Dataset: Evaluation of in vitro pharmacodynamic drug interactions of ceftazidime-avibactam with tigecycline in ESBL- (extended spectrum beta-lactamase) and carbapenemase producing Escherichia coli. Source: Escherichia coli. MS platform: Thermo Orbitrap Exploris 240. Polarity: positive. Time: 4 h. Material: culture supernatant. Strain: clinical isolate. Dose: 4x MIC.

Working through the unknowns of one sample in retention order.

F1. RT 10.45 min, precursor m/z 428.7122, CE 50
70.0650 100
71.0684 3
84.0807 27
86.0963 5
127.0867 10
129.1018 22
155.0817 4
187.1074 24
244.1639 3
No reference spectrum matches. No confident formula. Low-mass fragments fit 129.1018 C6H13N2O+, 127.0867 C6H11N2O+, 86.0963 C5H12N+, 84.0807 C5H10N+, 70.0650 C4H8N+. Commonly read as 84.0807 (lysine or pipecolate immonium), 70.0650 (proline immonium), though other structures fit. The spectrum may be mixed.

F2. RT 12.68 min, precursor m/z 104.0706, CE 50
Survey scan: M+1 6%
56.0494 100 C3H6N+ (CH4O2 lost)
57.0335 7 C3H5O+ (CH5NO lost)
58.0652 6 C3H8N+ (CH2O2 lost)
61.0105 52
74.0599 4 C3H8NO+ (CH2O lost)
104.0708 9 precursor
C4H10NO2+; most likely C4H9NO2 as [M+H]+. No structure assigned. (p = 0.86).
Ranked candidates for C4H9NO2 [M+H]+: (3-aminooxetan-3-yl)methanol, NC1(CO)COC1, p=0.11; not listed, p=0.89

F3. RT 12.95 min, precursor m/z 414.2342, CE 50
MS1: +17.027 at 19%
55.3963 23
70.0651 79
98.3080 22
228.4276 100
Composition C18H32N5O6+; not identified further. A better scan would help confirm this. Much of the strong signal is not assigned to this ion.

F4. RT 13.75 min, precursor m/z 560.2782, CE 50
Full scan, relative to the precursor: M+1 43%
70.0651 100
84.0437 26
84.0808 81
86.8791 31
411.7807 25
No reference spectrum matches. No confident formula. Low-mass fragments fit 84.0808 C5H10N+, 70.0651 C4H8N+. Commonly read as 84.0808 (lysine or pipecolate immonium), 70.0651 (proline immonium), though other structures fit.

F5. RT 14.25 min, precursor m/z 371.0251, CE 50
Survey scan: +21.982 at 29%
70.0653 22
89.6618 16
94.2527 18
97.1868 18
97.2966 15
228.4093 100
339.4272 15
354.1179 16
Best ion formula, uncertain: C6H17N2O12P2+. A better scan would help confirm this. Much of the strong signal is not assigned to this ion.

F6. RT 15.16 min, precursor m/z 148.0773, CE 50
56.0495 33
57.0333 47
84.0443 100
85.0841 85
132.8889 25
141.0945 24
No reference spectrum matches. No confident formula. Low-mass fragments fit 57.0333 C3H5O+, 56.0495 C3H6N+. The spectrum may be mixed.

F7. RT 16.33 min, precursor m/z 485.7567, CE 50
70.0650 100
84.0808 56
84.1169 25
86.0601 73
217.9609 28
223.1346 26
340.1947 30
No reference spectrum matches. No confident formula. Low-mass fragments fit 86.0601 C4H8NO+, 84.0808 C5H10N+, 70.0650 C4H8N+. Commonly read as 84.0808 (lysine or pipecolate immonium), 70.0650 (proline immonium), though other structures fit. The spectrum may be mixed.
